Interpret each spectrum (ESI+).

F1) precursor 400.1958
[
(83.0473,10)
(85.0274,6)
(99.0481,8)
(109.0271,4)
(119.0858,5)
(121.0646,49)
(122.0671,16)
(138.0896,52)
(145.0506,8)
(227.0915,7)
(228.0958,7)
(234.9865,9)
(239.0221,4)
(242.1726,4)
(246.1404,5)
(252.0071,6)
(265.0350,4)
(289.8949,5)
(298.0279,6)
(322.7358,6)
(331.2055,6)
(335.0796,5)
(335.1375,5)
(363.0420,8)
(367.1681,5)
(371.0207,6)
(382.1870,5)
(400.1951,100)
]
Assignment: Neutral losses: H2O to 382.1870. Fragments with one fitting formula: 119.0858 C9H11+. RT = 82 s

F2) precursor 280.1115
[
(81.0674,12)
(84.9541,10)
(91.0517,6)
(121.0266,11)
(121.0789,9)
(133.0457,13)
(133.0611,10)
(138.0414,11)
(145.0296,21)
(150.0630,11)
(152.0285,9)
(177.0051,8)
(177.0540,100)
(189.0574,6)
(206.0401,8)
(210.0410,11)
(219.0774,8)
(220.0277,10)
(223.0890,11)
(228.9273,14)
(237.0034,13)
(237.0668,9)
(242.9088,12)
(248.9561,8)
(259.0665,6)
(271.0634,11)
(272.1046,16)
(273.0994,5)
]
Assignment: Formula candidates: C13H18N3O2S+, score 0.11. RT = 131 s

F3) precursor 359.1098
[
(81.0697,2) C6H9+
(163.0739,2) C10H11O2+
(188.8037,2)
(189.0493,2)
(199.0733,2) C13H11O2+
(203.9528,2)
(204.9267,2)
(225.0471,2)
(270.0208,2)
(283.0579,3) C16H11O5+ (loss of C3H8O2)
(286.0531,2)
(298.0819,5)
(299.0898,2) C17H15O5+ (loss of C2H4O2)
(301.0721,12) C16H13O6+ (loss of C3H6O)
(302.0848,2)
(308.9128,3)
(309.0774,2) C18H13O5+ (loss of CH6O2)
(311.0566,2) C17H11O6+ (loss of C2H8O)
(315.0887,2) C17H15O6+ (loss of C2H4O)
(316.1202,3)
(325.0790,3)
(326.0747,16)
(327.0798,6)
(329.0642,14) C17H13O7+ (loss of C2H6)
(330.0712,3)
(344.0896,11)
(357.1765,2)
(359.1130,100) C19H19O7+ (precursor)
]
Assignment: Tentative composition C19H19O7+. Confidence 0.68. RT = 248 s

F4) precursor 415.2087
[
(107.0864,6) C8H11+
(119.0848,100) C9H11+
(120.0900,6)
(135.0790,25) C9H11O+
(209.0649,7)
(223.9344,7)
(229.0511,6) C13H9O4+
(255.9600,7)
(259.0962,14) C15H15O4+
(283.1203,10)
(285.1764,8)
(296.2738,7)
(297.0630,8)
(323.8802,8)
(326.1707,6)
(344.9322,8)
(368.8703,12)
(369.8791,9)
(371.8714,9)
(380.0891,7)
(380.8394,7)
(382.0804,9)
(387.0587,8)
(387.8835,7)
(389.0945,8)
(390.8824,6)
(397.0912,8)
(413.1367,6)
]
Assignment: Ion C24H31O6+, likely [M+H]+ of C24H30O6; structure open. A better scan would help confirm this. Confidence 0.76. RT = 345 s

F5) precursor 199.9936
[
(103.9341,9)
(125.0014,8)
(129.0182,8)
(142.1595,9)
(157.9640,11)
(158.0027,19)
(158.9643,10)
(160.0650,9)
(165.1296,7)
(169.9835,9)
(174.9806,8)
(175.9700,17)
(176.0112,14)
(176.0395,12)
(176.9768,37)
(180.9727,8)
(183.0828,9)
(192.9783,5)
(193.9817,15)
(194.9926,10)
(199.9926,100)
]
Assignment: Neutral losses: CH2O to 169.9835. RT = 373 s

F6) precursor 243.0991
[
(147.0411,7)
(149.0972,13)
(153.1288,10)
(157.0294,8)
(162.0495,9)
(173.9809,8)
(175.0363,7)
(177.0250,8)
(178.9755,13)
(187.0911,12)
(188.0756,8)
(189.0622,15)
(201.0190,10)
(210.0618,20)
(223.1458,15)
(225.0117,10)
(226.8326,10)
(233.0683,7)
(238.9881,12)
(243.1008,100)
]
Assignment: The ion is C15H15O3+. A better scan would help confirm this. RT = 427 s

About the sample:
Organism or sample type: Citrus sinensis
MS platform: maXis 4G
Preparation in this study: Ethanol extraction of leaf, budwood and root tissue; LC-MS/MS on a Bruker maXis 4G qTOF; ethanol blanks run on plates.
Sample metadata: strain: Temple scion; genotype: rootstock Cleopatra Mandarin; setting: orchard grove; extract: ethanol; material: Budwood; disease rating: 3.5
Study: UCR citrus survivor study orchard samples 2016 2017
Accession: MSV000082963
